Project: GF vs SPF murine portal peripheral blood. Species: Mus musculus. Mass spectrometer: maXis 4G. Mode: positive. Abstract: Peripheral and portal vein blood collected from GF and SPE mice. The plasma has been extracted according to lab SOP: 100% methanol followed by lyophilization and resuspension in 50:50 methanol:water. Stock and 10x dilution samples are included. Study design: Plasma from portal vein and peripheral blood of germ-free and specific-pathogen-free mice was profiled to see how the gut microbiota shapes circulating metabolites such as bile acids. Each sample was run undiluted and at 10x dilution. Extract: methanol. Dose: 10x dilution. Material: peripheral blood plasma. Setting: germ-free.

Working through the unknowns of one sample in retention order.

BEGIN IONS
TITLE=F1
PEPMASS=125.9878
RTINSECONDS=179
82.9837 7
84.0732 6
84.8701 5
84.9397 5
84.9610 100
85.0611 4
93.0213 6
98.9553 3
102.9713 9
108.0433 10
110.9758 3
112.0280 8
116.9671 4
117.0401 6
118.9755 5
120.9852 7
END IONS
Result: Likely inorganic or metal-containing ion. This scan alone may not settle the call. (p = 0.74)

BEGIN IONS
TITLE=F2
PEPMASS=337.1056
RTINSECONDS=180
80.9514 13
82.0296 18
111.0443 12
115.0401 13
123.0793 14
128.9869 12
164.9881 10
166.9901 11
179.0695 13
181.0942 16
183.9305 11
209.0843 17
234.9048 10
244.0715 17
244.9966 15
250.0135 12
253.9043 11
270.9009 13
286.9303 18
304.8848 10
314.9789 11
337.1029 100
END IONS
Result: Unassigned.

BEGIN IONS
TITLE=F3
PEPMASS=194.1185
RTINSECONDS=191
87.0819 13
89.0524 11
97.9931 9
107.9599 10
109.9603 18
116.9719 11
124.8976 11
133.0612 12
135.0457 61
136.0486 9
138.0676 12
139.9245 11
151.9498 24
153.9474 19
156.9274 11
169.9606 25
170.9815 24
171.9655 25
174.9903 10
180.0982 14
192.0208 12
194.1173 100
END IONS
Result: Tentative composition C11H16NO2+. This scan alone may not settle the call. Some main peaks are unassigned, so the spectrum may be mixed.

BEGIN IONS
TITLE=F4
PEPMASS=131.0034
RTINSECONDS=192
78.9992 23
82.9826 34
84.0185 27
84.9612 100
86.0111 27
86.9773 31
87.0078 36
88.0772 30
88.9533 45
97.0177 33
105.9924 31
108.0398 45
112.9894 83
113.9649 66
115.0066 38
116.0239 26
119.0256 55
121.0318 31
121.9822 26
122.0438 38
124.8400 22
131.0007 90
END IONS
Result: Neutral losses: C2H6O to 84.9612.

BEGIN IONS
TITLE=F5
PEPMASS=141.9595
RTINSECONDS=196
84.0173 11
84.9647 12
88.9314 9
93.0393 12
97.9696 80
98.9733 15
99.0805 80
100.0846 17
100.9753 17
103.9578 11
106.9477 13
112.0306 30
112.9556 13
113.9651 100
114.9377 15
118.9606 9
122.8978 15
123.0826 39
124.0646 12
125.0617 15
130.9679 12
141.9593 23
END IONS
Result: Likely inorganic or metal-containing ion. This scan alone may not settle the call. (p = 0.76)

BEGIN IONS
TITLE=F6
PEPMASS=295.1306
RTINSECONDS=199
84.0454 11 C4H6NO+
99.0786 10
99.1191 8
120.0824 100 C8H10N+
121.0859 13
123.0818 12 C8H11O+
130.0442 8
138.0532 9
149.0116 7
158.9316 9
166.0878 45 C9H12NO2+
179.9857 8
186.0280 8
189.9200 8
198.8572 7
221.8616 8
227.9384 7
247.0073 14
252.8941 8
265.7883 11
269.0454 7
278.1002 15
END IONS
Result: Likely formula C14H18N2O5 ([M+H]+, ion C14H19N2O5+). This scan alone may not settle the call. (p = 0.82).
Candidates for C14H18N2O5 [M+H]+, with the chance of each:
- Glutamylphenylalanine, NC(CCC(=O)NC(Cc1ccccc1)C(=O)O)C(=O)O 29%
- none of these 71%

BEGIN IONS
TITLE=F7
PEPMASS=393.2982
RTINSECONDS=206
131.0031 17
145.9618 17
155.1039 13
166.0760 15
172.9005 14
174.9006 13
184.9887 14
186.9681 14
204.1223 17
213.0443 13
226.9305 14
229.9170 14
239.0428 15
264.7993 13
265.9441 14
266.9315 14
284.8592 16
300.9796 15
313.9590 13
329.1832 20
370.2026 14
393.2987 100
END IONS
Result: Ion formula C22H42NaO4+; adduct and structure open. This ion alone may not settle the call. Some main peaks are unassigned, so the spectrum may be mixed.

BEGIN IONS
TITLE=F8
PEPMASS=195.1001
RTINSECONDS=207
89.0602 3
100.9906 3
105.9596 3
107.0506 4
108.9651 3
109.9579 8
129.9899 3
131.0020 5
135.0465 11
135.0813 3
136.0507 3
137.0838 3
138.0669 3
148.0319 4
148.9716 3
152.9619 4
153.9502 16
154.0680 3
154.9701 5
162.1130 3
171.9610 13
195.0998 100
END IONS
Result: Unknown.
